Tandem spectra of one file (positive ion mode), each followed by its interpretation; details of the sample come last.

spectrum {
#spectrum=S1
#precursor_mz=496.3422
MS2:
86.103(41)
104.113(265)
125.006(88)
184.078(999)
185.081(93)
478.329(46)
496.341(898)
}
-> Composition C24H51NO7P+; not identified further. A better scan would help confirm this. Much of the strong signal is not assigned to this ion. Observed at 369 s.

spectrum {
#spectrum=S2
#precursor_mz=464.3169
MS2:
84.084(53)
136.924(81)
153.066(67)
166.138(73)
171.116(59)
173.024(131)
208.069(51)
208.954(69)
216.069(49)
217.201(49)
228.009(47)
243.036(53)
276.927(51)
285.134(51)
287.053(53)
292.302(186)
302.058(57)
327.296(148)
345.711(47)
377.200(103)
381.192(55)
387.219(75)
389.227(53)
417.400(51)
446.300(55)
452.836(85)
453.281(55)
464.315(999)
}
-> Composition C23H47NO6P+; not identified further. A better scan would help confirm this. Observed at 376 s.

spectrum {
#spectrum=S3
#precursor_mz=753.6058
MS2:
135.123(59)
149.139(82)
163.153(53)
177.168(45)
195.145(64)
249.190(41)
263.203(41) C17H27O2+
323.276(44) C24H35+
341.286(144) C24H37O+
359.297(999) C24H39O2+
360.300(269)
}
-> Composition C48H81O6+; not identified further. A better scan would help confirm this. Confidence 0.95. Observed at 368 s.

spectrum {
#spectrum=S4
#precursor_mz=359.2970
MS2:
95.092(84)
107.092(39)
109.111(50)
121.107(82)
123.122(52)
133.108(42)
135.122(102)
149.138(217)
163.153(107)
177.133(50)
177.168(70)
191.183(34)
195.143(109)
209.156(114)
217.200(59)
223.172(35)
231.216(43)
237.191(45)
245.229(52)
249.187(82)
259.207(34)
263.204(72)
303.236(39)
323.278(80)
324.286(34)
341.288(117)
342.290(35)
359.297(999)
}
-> Best ion formula, uncertain: C24H39O2+. A better scan would help confirm this. Observed at 369 s.

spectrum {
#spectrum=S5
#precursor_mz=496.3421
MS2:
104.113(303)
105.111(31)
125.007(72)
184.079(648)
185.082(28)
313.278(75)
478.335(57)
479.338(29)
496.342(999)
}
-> Composition C24H51NO7P+; not identified further. A better scan would help confirm this. Observed at 373 s.

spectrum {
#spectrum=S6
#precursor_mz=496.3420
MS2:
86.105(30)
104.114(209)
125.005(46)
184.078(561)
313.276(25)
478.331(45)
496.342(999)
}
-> Composition C24H51NO7P+; not identified further. A better scan would help confirm this. Observed at 370 s.

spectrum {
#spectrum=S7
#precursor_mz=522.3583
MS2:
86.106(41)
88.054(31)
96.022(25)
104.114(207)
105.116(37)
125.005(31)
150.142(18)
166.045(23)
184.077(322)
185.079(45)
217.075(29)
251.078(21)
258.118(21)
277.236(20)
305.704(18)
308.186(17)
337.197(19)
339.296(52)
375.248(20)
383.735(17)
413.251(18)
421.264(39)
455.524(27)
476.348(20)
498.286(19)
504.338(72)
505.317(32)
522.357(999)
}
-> Best ion formula, uncertain: C26H53NO7P+. Observed at 381 s.

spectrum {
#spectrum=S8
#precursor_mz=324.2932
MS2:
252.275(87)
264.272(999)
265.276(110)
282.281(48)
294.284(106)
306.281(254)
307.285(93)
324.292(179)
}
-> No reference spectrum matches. No confident formula. Precursor loses H2O to 306.281, C2H4O2 to 264.272. Observed at 375 s.

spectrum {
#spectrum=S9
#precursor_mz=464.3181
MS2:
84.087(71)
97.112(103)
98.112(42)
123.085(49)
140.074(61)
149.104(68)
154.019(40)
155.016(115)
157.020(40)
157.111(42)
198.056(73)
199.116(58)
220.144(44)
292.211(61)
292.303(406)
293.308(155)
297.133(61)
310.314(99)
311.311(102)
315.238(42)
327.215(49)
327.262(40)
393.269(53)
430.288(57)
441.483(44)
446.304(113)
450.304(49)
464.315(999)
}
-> Composition C23H47NO6P+; not identified further. A better scan would help confirm this. Observed at 381 s.

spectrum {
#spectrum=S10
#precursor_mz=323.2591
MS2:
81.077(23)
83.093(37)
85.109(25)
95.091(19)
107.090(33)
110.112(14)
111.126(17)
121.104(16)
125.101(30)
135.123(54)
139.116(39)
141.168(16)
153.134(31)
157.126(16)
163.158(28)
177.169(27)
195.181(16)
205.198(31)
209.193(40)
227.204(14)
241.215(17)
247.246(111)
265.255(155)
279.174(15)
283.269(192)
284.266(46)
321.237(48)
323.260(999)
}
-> Best ion formula, uncertain: C20H35O3+. A better scan would help confirm this. Observed at 380 s.

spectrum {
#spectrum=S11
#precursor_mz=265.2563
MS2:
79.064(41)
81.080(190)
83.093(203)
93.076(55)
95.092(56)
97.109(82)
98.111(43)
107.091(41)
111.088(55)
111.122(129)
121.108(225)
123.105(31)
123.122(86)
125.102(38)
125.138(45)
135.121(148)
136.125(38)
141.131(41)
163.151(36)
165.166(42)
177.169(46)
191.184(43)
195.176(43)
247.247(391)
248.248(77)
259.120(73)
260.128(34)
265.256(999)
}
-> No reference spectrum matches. No confident formula. Precursor loses H2O to 247.247. Observed at 380 s.

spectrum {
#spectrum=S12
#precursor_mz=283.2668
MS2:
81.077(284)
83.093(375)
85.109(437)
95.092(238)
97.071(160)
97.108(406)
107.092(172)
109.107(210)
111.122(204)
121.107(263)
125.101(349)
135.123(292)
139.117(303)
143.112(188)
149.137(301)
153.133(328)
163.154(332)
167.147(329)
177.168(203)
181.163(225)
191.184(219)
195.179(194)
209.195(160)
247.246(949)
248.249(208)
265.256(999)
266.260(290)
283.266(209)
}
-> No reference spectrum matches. No confident formula. Precursor loses H2O to 265.256, 2 H2O to 247.246. Observed at 380 s.

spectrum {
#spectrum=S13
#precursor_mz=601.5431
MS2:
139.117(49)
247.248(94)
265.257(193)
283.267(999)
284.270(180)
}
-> Best ion formula, uncertain: C36H73O6+. A better scan would help confirm this. Much of the strong signal is not assigned to this ion. Observed at 380 s.

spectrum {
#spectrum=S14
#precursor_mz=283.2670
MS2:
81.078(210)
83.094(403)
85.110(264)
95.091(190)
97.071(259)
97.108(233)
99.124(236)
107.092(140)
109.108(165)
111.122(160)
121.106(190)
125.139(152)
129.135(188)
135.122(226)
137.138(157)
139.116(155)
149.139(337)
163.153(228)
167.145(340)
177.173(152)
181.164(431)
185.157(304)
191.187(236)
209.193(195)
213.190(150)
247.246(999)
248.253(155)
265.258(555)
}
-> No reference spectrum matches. No confident formula. Precursor loses 2 H2O to 247.246. Observed at 378 s.

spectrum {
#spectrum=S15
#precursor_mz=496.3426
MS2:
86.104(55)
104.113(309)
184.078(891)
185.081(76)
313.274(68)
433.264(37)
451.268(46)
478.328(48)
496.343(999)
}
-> Composition C24H51NO7P+; not identified further. A better scan would help confirm this. Much of the strong signal is not assigned to this ion. Observed at 368 s.

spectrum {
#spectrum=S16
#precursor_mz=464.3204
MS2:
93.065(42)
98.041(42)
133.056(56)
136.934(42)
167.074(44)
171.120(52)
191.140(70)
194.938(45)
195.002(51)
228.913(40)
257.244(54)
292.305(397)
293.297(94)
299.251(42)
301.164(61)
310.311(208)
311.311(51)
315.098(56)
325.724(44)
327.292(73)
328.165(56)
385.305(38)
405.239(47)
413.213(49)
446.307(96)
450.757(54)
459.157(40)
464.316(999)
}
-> Best ion formula, uncertain: C27H46NO3S+. The call may need more than this one scan. Observed at 382 s.

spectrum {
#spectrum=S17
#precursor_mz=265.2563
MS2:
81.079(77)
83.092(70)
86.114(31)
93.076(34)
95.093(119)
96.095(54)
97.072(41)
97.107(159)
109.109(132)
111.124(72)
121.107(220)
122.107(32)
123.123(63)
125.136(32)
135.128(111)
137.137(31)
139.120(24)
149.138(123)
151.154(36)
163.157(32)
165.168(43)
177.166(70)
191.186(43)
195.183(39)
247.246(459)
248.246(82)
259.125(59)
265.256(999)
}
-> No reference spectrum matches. No confident formula. Precursor loses H2O to 247.246. Observed at 380 s.

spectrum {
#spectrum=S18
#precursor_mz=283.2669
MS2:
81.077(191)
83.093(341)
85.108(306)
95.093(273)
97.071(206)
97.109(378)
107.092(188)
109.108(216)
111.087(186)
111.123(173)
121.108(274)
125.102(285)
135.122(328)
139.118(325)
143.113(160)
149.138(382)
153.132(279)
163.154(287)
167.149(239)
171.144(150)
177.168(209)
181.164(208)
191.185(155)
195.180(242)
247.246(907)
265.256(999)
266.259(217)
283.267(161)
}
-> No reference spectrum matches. No confident formula. Precursor loses H2O to 265.256, 2 H2O to 247.246. Observed at 379 s.

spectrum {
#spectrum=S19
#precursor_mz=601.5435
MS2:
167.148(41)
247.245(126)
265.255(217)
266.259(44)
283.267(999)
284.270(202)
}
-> Best ion formula, uncertain: C36H73O6+. A better scan would help confirm this. Much of the strong signal is not assigned to this ion. Observed at 379 s.

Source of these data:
Sample origin: Homo sapiens
Mass spectrometer: impact
Clinical group: healthy
Time: day 12
Method: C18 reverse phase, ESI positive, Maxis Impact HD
Material: feces
Extract: ethanol-water (9:1)
Dataset: Malawi Legume Study
Accession: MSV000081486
